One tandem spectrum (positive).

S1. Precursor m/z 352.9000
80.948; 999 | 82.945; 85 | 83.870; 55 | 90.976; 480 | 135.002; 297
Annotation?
Reads as inorganic or metal-containing ion. It comes off at 0.6 min.

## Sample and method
Instrument: Q Exactive
Run type: blank
Method: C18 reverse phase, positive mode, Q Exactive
Study: Soil DOM
Keywords: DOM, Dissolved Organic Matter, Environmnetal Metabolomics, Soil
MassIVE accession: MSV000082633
